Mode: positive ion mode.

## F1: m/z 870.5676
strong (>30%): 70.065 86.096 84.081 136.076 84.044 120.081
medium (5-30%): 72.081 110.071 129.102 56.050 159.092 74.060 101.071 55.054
Low-mass fragments fit 159.092 C10H11N2+, 136.076 C8H10NO+, 110.071 C5H8N3+, 101.071 C4H9N2O+, 86.096 C5H12N+, 84.081 C5H10N+, 84.044 C4H6NO+, 74.060 C3H8NO+, 72.081 C4H10N+, 70.065 C4H8N+, 56.050 C3H6N+, 55.054 C4H7+. Often a marker: 136.076 (tyrosine immonium), 110.071 (histidine immonium), 86.096 (leucine or isoleucine immonium); isomers are possible. Observed at 327 s.

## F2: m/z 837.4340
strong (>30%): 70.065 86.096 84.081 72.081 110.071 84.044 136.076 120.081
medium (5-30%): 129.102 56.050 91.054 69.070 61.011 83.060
Low-mass fragments fit 136.076 C8H10NO+, 110.071 C5H8N3+, 91.054 C7H7+, 86.096 C5H12N+, 84.081 C5H10N+, 84.044 C4H6NO+, 83.060 C4H7N2+, 72.081 C4H10N+, 70.065 C4H8N+, 69.070 C5H9+, 56.050 C3H6N+. Often a marker: 136.076 (tyrosine immonium), 110.071 (histidine immonium), 86.096 (leucine or isoleucine immonium); isomers are possible. Observed at 334 s.

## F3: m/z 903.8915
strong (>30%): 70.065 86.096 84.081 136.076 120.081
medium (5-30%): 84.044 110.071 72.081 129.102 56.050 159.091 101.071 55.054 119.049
Low-mass fragments fit 159.091 C10H11N2+, 136.076 C8H10NO+, 110.071 C5H8N3+, 101.071 C4H9N2O+, 86.096 C5H12N+, 84.081 C5H10N+, 84.044 C4H6NO+, 72.081 C4H10N+, 70.065 C4H8N+, 56.050 C3H6N+, 55.054 C4H7+. Often a marker: 136.076 (tyrosine immonium), 110.071 (histidine immonium), 86.096 (leucine or isoleucine immonium); isomers are possible. Observed at 331 s.

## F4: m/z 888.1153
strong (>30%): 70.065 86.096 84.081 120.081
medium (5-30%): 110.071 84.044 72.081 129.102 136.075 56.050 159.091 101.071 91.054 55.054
Low-mass fragments fit 159.091 C10H11N2+, 136.075 C8H10NO+, 110.071 C5H8N3+, 101.071 C4H9N2O+, 91.054 C7H7+, 86.096 C5H12N+, 84.081 C5H10N+, 84.044 C4H6NO+, 72.081 C4H10N+, 70.065 C4H8N+, 56.050 C3H6N+, 55.054 C4H7+. Often a marker: 136.075 (tyrosine immonium), 110.071 (histidine immonium), 86.096 (leucine or isoleucine immonium); isomers are possible. Observed at 329 s.

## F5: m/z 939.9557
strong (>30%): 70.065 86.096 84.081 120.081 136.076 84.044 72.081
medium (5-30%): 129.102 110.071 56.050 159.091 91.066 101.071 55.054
Low-mass fragments fit 159.091 C10H11N2+, 136.076 C8H10NO+, 110.071 C5H8N3+, 101.071 C4H9N2O+, 86.096 C5H12N+, 84.081 C5H10N+, 84.044 C4H6NO+, 72.081 C4H10N+, 70.065 C4H8N+, 56.050 C3H6N+, 55.054 C4H7+. Often a marker: 136.076 (tyrosine immonium), 110.071 (histidine immonium), 86.096 (leucine or isoleucine immonium); isomers are possible. Observed at 332 s.

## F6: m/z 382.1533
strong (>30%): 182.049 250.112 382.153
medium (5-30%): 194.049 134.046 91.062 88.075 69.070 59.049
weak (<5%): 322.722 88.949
Likely CSc1nc(NCC=C(C)C)c2ncn(C3OC(CO)C(O)C3O)c2n1 (C16H23N5O4S, [M+H]+). Class: Purine nucleosides. Observed at 331 s.
Peak assignments: 59.049 C3H7O+; 69.070 C5H9+ from *CC=C(C)C; 88.075 C4H10NO+; 134.046 C5H4N5+; 182.049 C6H8N5S+; 194.049 C7H8N5S+; 250.112 C11H16N5S+ from *n1cnc2c(NCC=C(C)C)nc(SC)nc21; 382.153 C16H24N5O4S+ precursor
Structure candidates for C16H23N5O4S [M+H]+, most likely first: 77% CSc1nc(NCC=C(C)C)c2ncn(C3OC(CO)C(O)C3O)c2n1; 23% not listed

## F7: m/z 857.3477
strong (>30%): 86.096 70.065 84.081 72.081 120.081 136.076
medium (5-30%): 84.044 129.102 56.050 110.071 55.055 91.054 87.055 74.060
Low-mass fragments fit 136.076 C8H10NO+, 110.071 C5H8N3+, 91.054 C7H7+, 87.055 C3H7N2O+, 86.096 C5H12N+, 84.081 C5H10N+, 84.044 C4H6NO+, 74.060 C3H8NO+, 72.081 C4H10N+, 70.065 C4H8N+, 56.050 C3H6N+, 55.055 C4H7+. Often a marker: 136.076 (tyrosine immonium), 110.071 (histidine immonium), 86.096 (leucine or isoleucine immonium); isomers are possible. Observed at 334 s.

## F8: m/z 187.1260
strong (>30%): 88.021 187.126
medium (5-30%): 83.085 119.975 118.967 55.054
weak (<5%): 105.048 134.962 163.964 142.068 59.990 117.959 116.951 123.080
Likely 3-cyclohexyl-1,1-dimethylthiourea, CN(C)C(=S)NC1CCCCC1 (C9H18N2S, [M+H]+). Observed at 333 s.
Peak assignments: 55.054 C4H7+; 83.085 C6H11+ from *C1CCCCC1; 88.021 C3H6NS+ loss of C6H13N; 187.126 C9H19N2S+ precursor
Structure candidates for C9H18N2S [M+H]+, most likely first: 74% 3-cyclohexyl-1,1-dimethylthiourea, CN(C)C(=S)NC1CCCCC1; 26% not listed

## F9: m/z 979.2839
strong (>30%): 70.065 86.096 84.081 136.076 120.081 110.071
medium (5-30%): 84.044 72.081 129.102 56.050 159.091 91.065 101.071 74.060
Low-mass fragments fit 159.091 C10H11N2+, 136.076 C8H10NO+, 110.071 C5H8N3+, 101.071 C4H9N2O+, 86.096 C5H12N+, 84.081 C5H10N+, 84.044 C4H6NO+, 74.060 C3H8NO+, 72.081 C4H10N+, 70.065 C4H8N+, 56.050 C3H6N+. Often a marker: 136.076 (tyrosine immonium), 110.071 (histidine immonium), 86.096 (leucine or isoleucine immonium); isomers are possible. Observed at 329 s.

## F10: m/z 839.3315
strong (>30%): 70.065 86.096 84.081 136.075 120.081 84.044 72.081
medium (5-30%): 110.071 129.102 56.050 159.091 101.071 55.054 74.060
Low-mass fragments fit 159.091 C10H11N2+, 136.075 C8H10NO+, 110.071 C5H8N3+, 101.071 C4H9N2O+, 86.096 C5H12N+, 84.081 C5H10N+, 84.044 C4H6NO+, 74.060 C3H8NO+, 72.081 C4H10N+, 70.065 C4H8N+, 56.050 C3H6N+, 55.054 C4H7+. Often a marker: 136.075 (tyrosine immonium), 110.071 (histidine immonium), 86.096 (leucine or isoleucine immonium); isomers are possible. Observed at 334 s.

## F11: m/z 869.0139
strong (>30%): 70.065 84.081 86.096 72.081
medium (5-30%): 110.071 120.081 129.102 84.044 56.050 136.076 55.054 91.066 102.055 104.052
Low-mass fragments fit 136.076 C8H10NO+, 110.071 C5H8N3+, 102.055 C4H8NO2+, 86.096 C5H12N+, 84.081 C5H10N+, 84.044 C4H6NO+, 72.081 C4H10N+, 70.065 C4H8N+, 56.050 C3H6N+, 55.054 C4H7+. Often a marker: 110.071 (histidine immonium), 86.096 (leucine or isoleucine immonium), 84.081 (lysine or pipecolate immonium); isomers are possible. Observed at 327 s.

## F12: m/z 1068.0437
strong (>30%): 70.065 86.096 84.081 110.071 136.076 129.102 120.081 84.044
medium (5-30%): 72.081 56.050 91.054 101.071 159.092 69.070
Low-mass fragments fit 159.092 C10H11N2+, 136.076 C8H10NO+, 110.071 C5H8N3+, 101.071 C4H9N2O+, 91.054 C7H7+, 86.096 C5H12N+, 84.081 C5H10N+, 84.044 C4H6NO+, 72.081 C4H10N+, 70.065 C4H8N+, 69.070 C5H9+, 56.050 C3H6N+. Often a marker: 136.076 (tyrosine immonium), 110.071 (histidine immonium), 86.096 (leucine or isoleucine immonium); isomers are possible. Observed at 328 s.

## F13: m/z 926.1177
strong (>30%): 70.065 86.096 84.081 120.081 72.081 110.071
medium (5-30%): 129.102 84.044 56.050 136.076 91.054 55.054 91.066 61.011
Low-mass fragments fit 136.076 C8H10NO+, 110.071 C5H8N3+, 91.054 C7H7+, 86.096 C5H12N+, 84.081 C5H10N+, 84.044 C4H6NO+, 72.081 C4H10N+, 70.065 C4H8N+, 56.050 C3H6N+, 55.054 C4H7+. Often a marker: 136.076 (tyrosine immonium), 110.071 (histidine immonium), 86.096 (leucine or isoleucine immonium); isomers are possible. Observed at 332 s.

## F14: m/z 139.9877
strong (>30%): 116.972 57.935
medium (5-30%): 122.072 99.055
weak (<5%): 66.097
Reads as inorganic or metal-containing ion. Observed at 331 s.

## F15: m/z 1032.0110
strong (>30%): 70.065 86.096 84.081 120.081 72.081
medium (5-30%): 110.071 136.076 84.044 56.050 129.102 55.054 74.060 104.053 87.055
Low-mass fragments fit 136.076 C8H10NO+, 110.071 C5H8N3+, 87.055 C3H7N2O+, 86.096 C5H12N+, 84.081 C5H10N+, 84.044 C4H6NO+, 74.060 C3H8NO+, 72.081 C4H10N+, 70.065 C4H8N+, 56.050 C3H6N+, 55.054 C4H7+. Often a marker: 136.076 (tyrosine immonium), 110.071 (histidine immonium), 86.096 (leucine or isoleucine immonium); isomers are possible. Observed at 331 s.

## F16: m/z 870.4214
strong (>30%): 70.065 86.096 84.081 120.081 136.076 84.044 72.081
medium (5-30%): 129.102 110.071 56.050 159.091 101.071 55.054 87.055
Low-mass fragments fit 159.091 C10H11N2+, 136.076 C8H10NO+, 110.071 C5H8N3+, 101.071 C4H9N2O+, 87.055 C3H7N2O+, 86.096 C5H12N+, 84.081 C5H10N+, 84.044 C4H6NO+, 72.081 C4H10N+, 70.065 C4H8N+, 56.050 C3H6N+, 55.054 C4H7+. Often a marker: 136.076 (tyrosine immonium), 110.071 (histidine immonium), 86.096 (leucine or isoleucine immonium); isomers are possible. Observed at 331 s.

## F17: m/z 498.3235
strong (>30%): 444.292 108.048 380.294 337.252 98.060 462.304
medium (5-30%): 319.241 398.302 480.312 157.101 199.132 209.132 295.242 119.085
[M+H]+ of C27H47NO5S; best candidate, uncertain: CC(CCC(=O)NCCS(C)=O)C1CCC2C3C(O)CC4CC(O)CCC4(C)C3CC(O)C12C. Observed at 334 s.
Peak assignments: 98.060 C5H8NO+; 108.048 C3H10NOS+; 119.085 C9H11+; 157.101 C12H13+; 199.132 C11H19O3+; 209.132 C16H17+; 319.241 C24H31+; 337.252 C24H33O+; 380.294 C26H38NO+; 444.292 C27H42NO2S+ loss of 3 H2O; 462.304 C27H44NO3S+ loss of 2 H2O; 480.312 C27H46NO4S+ loss of H2O
Structure candidates for C27H47NO5S [M+H]+, most likely first: 58% CC(CCC(=O)NCCS(C)=O)C1CCC2C3C(O)CC4CC(O)CCC4(C)C3CC(O)C12C; 42% not listed

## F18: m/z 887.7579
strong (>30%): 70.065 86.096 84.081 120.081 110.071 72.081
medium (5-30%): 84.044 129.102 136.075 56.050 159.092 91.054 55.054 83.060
Low-mass fragments fit 159.092 C10H11N2+, 136.075 C8H10NO+, 110.071 C5H8N3+, 91.054 C7H7+, 86.096 C5H12N+, 84.081 C5H10N+, 84.044 C4H6NO+, 83.060 C4H7N2+, 72.081 C4H10N+, 70.065 C4H8N+, 56.050 C3H6N+, 55.054 C4H7+. Often a marker: 136.075 (tyrosine immonium), 110.071 (histidine immonium), 86.096 (leucine or isoleucine immonium); isomers are possible. Observed at 329 s.

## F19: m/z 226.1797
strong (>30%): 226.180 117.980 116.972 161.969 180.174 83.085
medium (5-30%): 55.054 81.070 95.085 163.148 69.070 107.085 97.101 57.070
Ion formula probably C13H24NO2+. Observed at 327 s.
Peak assignments: 55.054 C4H7+; 57.070 C4H9+; 69.070 C5H9+; 81.070 C6H9+; 83.085 C6H11+; 95.085 C7H11+; 97.101 C7H13+; 107.085 C8H11+; 163.148 C12H19+ loss of CH5NO2; 180.174 C12H22N+ loss of CH2O2; 226.180 C13H24NO2+ precursor
Structure candidates for C13H25NO3 [M+H-H2O]+, most likely first: 11% 13-amino-13-oxotridecanoic acid, NC(=O)CCCCCCCCCCCC(=O)O (in silico); 89% not listed

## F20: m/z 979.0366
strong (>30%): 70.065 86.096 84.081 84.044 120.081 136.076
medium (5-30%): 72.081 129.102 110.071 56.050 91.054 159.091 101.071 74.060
Low-mass fragments fit 159.091 C10H11N2+, 136.076 C8H10NO+, 110.071 C5H8N3+, 101.071 C4H9N2O+, 91.054 C7H7+, 86.096 C5H12N+, 84.081 C5H10N+, 84.044 C4H6NO+, 74.060 C3H8NO+, 72.081 C4H10N+, 70.065 C4H8N+, 56.050 C3H6N+. Often a marker: 136.076 (tyrosine immonium), 110.071 (histidine immonium), 86.096 (leucine or isoleucine immonium); isomers are possible. Observed at 335 s.

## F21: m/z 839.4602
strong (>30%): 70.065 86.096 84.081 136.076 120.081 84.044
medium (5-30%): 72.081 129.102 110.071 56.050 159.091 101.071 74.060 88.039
Low-mass fragments fit 159.091 C10H11N2+, 136.076 C8H10NO+, 110.071 C5H8N3+, 101.071 C4H9N2O+, 88.039 C3H6NO2+, 86.096 C5H12N+, 84.081 C5H10N+, 84.044 C4H6NO+, 74.060 C3H8NO+, 72.081 C4H10N+, 70.065 C4H8N+, 56.050 C3H6N+. Often a marker: 136.076 (tyrosine immonium), 110.071 (histidine immonium), 86.096 (leucine or isoleucine immonium); isomers are possible. Observed at 331 s.

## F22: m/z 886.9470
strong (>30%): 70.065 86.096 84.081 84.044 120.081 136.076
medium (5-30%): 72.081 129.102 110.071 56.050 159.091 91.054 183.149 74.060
Low-mass fragments fit 159.091 C10H11N2+, 136.076 C8H10NO+, 91.054 C7H7+, 86.096 C5H12N+, 84.081 C5H10N+, 84.044 C4H6NO+, 74.060 C3H8NO+, 72.081 C4H10N+, 70.065 C4H8N+, 56.050 C3H6N+. Often a marker: 136.076 (tyrosine immonium), 86.096 (leucine or isoleucine immonium), 84.081 (lysine or pipecolate immonium); isomers are possible. Observed at 330 s.

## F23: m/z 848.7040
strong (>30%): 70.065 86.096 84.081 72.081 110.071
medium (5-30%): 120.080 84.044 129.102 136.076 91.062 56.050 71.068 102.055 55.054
Low-mass fragments fit 136.076 C8H10NO+, 110.071 C5H8N3+, 102.055 C4H8NO2+, 86.096 C5H12N+, 84.081 C5H10N+, 84.044 C4H6NO+, 72.081 C4H10N+, 70.065 C4H8N+, 56.050 C3H6N+, 55.054 C4H7+. Often a marker: 136.076 (tyrosine immonium), 110.071 (histidine immonium), 84.081 (lysine or pipecolate immonium); isomers are possible. Observed at 332 s.

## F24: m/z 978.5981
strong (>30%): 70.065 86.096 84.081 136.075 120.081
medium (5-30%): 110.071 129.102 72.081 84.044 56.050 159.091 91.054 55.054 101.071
Low-mass fragments fit 159.091 C10H11N2+, 136.075 C8H10NO+, 110.071 C5H8N3+, 101.071 C4H9N2O+, 91.054 C7H7+, 86.096 C5H12N+, 84.081 C5H10N+, 84.044 C4H6NO+, 72.081 C4H10N+, 70.065 C4H8N+, 56.050 C3H6N+, 55.054 C4H7+. Often a marker: 136.075 (tyrosine immonium), 110.071 (histidine immonium), 86.096 (leucine or isoleucine immonium); isomers are possible. Observed at 329 s.

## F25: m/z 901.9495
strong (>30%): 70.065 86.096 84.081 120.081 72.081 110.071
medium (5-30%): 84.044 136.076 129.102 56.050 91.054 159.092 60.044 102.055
Low-mass fragments fit 159.092 C10H11N2+, 136.076 C8H10NO+, 110.071 C5H8N3+, 102.055 C4H8NO2+, 91.054 C7H7+, 86.096 C5H12N+, 84.081 C5H10N+, 84.044 C4H6NO+, 72.081 C4H10N+, 70.065 C4H8N+, 60.044 C2H6NO+, 56.050 C3H6N+. Often a marker: 136.076 (tyrosine immonium), 110.071 (histidine immonium), 86.096 (leucine or isoleucine immonium); isomers are possible. Observed at 332 s.

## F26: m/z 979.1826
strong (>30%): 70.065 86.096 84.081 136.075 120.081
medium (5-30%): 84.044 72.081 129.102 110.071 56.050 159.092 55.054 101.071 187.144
Low-mass fragments fit 159.092 C10H11N2+, 136.075 C8H10NO+, 110.071 C5H8N3+, 101.071 C4H9N2O+, 86.096 C5H12N+, 84.081 C5H10N+, 84.044 C4H6NO+, 72.081 C4H10N+, 70.065 C4H8N+, 56.050 C3H6N+, 55.054 C4H7+. Often a marker: 136.075 (tyrosine immonium), 110.071 (histidine immonium), 86.096 (leucine or isoleucine immonium); isomers are possible. Observed at 327 s.

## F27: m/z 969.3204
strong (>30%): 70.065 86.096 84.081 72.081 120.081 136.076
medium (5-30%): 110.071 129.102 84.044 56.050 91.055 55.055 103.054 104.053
Ion formula probably C42H53N10O13S2+. Observed at 332 s.
Peak assignments: 55.055 C4H7+; 56.050 C3H6N+; 70.065 C4H8N+; 72.081 C4H10N+; 84.044 C4H6NO+; 84.081 C5H10N+; 86.096 C5H12N+; 91.055 C7H7+; 103.054 C8H7+; 104.053 C4H10NS+; 110.071 C5H8N3+; 136.076 C8H10NO+

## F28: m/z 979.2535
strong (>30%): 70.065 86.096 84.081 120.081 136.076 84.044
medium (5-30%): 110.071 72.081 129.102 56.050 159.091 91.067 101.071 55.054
Low-mass fragments fit 159.091 C10H11N2+, 136.076 C8H10NO+, 110.071 C5H8N3+, 101.071 C4H9N2O+, 86.096 C5H12N+, 84.081 C5H10N+, 84.044 C4H6NO+, 72.081 C4H10N+, 70.065 C4H8N+, 56.050 C3H6N+, 55.054 C4H7+. Often a marker: 136.076 (tyrosine immonium), 110.071 (histidine immonium), 86.096 (leucine or isoleucine immonium); isomers are possible. Observed at 330 s.

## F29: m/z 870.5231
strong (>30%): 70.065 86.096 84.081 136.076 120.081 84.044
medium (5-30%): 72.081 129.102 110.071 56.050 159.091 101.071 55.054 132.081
Low-mass fragments fit 159.091 C10H11N2+, 136.076 C8H10NO+, 132.081 C9H10N+, 110.071 C5H8N3+, 101.071 C4H9N2O+, 86.096 C5H12N+, 84.081 C5H10N+, 84.044 C4H6NO+, 72.081 C4H10N+, 70.065 C4H8N+, 56.050 C3H6N+, 55.054 C4H7+. Often a marker: 136.076 (tyrosine immonium), 110.071 (histidine immonium), 86.096 (leucine or isoleucine immonium); isomers are possible. Observed at 332 s.

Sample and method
Organism: Mus musculus
Acquired on: Q Exactive
Genotype: Baat knockout
Extract: 70% methanol
Material: liver
Project: BAAT knockout mouse metabolome
MassIVE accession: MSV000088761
